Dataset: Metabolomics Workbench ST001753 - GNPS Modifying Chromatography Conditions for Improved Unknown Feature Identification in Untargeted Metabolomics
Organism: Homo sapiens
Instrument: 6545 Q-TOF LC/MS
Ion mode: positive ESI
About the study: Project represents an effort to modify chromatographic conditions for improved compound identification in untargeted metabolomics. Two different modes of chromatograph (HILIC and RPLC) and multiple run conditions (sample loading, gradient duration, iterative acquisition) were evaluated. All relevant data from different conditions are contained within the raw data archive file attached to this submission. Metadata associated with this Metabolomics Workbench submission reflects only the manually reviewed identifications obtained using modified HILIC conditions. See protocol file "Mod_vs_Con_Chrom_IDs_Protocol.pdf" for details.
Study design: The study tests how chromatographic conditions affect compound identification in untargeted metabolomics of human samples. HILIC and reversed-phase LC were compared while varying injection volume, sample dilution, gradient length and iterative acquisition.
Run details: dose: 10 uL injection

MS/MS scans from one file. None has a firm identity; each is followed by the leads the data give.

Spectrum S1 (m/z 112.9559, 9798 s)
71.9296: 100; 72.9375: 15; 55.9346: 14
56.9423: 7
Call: Reads as inorganic or metal-containing ion. Estimated probability 0.80.

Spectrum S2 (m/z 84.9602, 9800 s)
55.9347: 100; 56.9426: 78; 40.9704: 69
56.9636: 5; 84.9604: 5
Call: Reads as inorganic or metal-containing ion. Estimated probability 0.80.

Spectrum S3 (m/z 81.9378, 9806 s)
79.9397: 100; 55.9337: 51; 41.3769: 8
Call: Reads as inorganic or metal-containing ion. Estimated probability 0.80.

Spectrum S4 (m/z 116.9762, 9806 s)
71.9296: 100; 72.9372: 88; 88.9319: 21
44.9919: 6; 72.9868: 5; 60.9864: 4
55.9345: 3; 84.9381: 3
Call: Reads as inorganic or metal-containing ion. Estimated probability 0.80.

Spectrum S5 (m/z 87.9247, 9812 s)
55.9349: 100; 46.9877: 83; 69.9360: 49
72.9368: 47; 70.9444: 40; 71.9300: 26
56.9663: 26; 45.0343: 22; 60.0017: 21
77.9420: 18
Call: Reads as inorganic or metal-containing ion. Estimated probability 0.80.

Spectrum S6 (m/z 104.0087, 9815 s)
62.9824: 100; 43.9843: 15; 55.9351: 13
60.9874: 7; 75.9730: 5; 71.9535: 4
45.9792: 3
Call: Reads as inorganic or metal-containing ion. Estimated probability 0.80.

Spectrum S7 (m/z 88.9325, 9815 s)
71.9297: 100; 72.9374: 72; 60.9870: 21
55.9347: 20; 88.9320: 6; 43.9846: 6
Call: Reads as inorganic or metal-containing ion. Estimated probability 0.80.

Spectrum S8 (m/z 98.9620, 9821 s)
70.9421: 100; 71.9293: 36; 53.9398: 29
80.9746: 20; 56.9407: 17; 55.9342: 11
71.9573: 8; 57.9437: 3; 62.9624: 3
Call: Reads as inorganic or metal-containing ion. Estimated probability 0.80.

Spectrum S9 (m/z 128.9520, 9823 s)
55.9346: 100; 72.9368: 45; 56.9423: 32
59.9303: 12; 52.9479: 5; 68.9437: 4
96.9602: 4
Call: Reads as inorganic or metal-containing ion. Estimated probability 0.80.

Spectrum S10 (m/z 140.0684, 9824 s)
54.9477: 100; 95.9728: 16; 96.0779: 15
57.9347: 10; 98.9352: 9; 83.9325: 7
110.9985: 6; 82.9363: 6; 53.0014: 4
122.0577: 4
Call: Tentative composition C5H11NNaO2+. This spectrum alone may not be enough to confirm it. Much of the strong signal is not assigned to this ion.

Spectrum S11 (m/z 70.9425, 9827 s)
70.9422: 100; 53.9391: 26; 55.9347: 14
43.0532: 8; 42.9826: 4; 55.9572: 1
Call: Reads as inorganic or metal-containing ion. Estimated probability 0.80.

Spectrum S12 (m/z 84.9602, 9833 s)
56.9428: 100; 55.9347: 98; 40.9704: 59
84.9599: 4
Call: Reads as inorganic or metal-containing ion. Estimated probability 0.80.

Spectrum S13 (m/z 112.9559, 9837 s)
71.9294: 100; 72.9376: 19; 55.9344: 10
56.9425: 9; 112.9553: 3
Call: Reads as inorganic or metal-containing ion. Estimated probability 0.80.

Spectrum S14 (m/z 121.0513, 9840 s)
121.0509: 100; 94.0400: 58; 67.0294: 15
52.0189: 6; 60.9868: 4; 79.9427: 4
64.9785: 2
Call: [M+H]+ of C5H4N4; best candidate, uncertain: Purine, c1ncc2nc[nH]c2n1. This spectrum alone may not be enough to confirm it. Estimated probability 0.55.
Fragment ions: 121.0509 = C5H5N4+ precursor; 94.0400 = C4H4N3+; 67.0294 = C3H3N2+; 52.0189 = C3H2N+
Possible structures for C5H4N4 [M+H]+ (probability): Purine, c1ncc2nc[nH]c2n1: 0.55; 4-aminopyrimidine-5-carbonitrile, N#Cc1cncnc1N: 0.03; something else: 0.42

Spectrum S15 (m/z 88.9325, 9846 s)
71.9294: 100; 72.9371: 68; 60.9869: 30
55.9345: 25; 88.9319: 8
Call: Reads as inorganic or metal-containing ion. Estimated probability 0.80.

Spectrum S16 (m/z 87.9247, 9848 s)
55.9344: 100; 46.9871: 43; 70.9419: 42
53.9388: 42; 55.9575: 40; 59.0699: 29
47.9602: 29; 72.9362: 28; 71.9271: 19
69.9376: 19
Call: Reads as inorganic or metal-containing ion. Estimated probability 0.80.

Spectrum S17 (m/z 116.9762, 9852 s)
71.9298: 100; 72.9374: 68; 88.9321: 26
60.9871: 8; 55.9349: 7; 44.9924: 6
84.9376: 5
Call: Reads as inorganic or metal-containing ion. Estimated probability 0.80.

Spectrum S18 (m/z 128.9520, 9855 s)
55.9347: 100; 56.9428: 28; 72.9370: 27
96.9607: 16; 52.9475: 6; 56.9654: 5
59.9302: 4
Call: Reads as inorganic or metal-containing ion. Estimated probability 0.80.

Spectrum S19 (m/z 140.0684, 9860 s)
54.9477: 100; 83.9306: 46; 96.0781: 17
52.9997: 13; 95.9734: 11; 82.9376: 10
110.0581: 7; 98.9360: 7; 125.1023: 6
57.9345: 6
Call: Tentative composition C5H11NNaO2+. This spectrum alone may not be enough to confirm it. Much of the strong signal is not assigned to this ion.

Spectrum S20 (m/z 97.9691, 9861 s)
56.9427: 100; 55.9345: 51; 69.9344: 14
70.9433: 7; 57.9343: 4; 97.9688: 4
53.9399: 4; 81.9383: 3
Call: Reads as inorganic or metal-containing ion. Estimated probability 0.80.

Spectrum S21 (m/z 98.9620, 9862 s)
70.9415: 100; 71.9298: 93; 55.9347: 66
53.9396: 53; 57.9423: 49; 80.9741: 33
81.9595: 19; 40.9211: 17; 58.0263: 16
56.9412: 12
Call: Reads as inorganic or metal-containing ion. Estimated probability 0.80.

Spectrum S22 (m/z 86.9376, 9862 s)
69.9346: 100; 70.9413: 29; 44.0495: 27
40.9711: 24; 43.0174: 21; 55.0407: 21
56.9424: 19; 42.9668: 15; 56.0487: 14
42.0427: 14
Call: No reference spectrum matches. Formula: undetermined.

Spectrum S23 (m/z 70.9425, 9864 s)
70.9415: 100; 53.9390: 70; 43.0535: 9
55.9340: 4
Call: Reads as inorganic or metal-containing ion. Estimated probability 0.80.

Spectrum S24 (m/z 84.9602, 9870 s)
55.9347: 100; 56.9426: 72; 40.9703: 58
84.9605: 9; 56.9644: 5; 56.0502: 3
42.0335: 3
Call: Reads as inorganic or metal-containing ion. Estimated probability 0.80.

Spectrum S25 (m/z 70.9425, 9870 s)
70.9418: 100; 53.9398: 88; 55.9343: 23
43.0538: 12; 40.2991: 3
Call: Reads as inorganic or metal-containing ion. Estimated probability 0.80.

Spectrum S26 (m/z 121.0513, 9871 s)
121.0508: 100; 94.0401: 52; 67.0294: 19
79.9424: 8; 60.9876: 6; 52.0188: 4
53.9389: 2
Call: Likely Purine, c1ncc2nc[nH]c2n1 (C5H4N4, [M+H]+). Class: Diazines. Estimated probability 0.80.
Fragment ions: 121.0508 = C5H5N4+ precursor; 94.0401 = C4H4N3+; 67.0294 = C3H3N2+; 52.0188 = C3H2N+
Possible structures for C5H4N4 [M+H]+ (probability): Purine, c1ncc2nc[nH]c2n1: 0.80; 4-aminopyrimidine-5-carbonitrile, N#Cc1cncnc1N: 0.04; 1H-pyrrolo[2,3-d]imidazol-5-imine, N=C1C=c2[nH]cnc2=N1: 0.03; something else: 0.13

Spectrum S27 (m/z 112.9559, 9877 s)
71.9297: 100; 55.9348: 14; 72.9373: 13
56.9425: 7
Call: Reads as inorganic or metal-containing ion. Estimated probability 0.80.

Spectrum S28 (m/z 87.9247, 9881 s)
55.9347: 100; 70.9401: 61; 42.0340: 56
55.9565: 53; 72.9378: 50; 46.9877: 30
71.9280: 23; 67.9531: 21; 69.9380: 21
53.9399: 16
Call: Reads as inorganic or metal-containing ion. Estimated probability 0.80.

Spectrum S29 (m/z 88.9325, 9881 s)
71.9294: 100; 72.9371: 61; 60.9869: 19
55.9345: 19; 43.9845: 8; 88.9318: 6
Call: Reads as inorganic or metal-containing ion. Estimated probability 0.80.

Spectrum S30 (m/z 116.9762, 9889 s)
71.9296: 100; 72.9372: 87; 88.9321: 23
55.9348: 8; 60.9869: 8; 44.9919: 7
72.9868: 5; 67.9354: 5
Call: Reads as inorganic or metal-containing ion. Estimated probability 0.80.
